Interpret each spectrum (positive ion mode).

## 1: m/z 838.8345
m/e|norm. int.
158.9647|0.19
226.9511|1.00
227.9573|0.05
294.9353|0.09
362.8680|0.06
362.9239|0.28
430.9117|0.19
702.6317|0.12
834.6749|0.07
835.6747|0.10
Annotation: Probably not a sample metabolite as such: salt cluster ion, C12H8O20F6Na11+. RT 11.2 min.

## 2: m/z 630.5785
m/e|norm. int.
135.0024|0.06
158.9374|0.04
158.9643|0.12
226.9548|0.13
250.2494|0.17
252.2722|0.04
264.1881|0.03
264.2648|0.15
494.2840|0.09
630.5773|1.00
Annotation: Tentative composition C41H76NO3+. A better scan would help confirm this. RT 11.0 min.

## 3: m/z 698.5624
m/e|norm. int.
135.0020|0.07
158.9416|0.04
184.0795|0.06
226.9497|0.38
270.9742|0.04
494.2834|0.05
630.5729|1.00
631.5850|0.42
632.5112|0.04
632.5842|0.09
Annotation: Likely inorganic or metal-containing ion. RT 11.1 min.

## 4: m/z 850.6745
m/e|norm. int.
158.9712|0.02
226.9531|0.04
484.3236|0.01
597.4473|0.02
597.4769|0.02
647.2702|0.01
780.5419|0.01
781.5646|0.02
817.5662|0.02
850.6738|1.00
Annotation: Tentative composition C50H93NO7P+. A better scan would help confirm this. RT 10.9 min.

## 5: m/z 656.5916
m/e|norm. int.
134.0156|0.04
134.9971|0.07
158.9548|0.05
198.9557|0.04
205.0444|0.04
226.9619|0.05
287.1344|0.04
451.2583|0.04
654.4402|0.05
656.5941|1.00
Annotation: Ion formula C41H79NNaO3+; adduct and structure open. This ion alone may not settle the call. RT 11.0 min.

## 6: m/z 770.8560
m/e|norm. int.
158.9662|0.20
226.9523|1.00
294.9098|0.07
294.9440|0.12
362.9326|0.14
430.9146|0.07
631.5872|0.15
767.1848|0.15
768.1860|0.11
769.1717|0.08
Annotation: Probably not a sample metabolite as such: salt cluster ion, C11H7O18F6Na10+. A better scan would help confirm this. RT 11.1 min.

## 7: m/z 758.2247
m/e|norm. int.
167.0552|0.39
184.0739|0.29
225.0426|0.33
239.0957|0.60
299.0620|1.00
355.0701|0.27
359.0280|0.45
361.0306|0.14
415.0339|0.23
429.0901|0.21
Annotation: Likely siloxane background ion. RT 11.1 min.

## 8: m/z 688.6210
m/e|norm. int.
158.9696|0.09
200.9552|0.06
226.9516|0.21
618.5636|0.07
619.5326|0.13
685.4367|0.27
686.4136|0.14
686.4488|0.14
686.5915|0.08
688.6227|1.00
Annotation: Ion formula C42H83NNaO4+; adduct and structure open. This ion alone may not settle the call. RT 10.9 min.

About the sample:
Source given for the study: animalia
Instrument: maXis
Preparation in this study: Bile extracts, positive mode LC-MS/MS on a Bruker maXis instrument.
Material: bile
Method: positive mode LC-MS/MS, maXis
Project: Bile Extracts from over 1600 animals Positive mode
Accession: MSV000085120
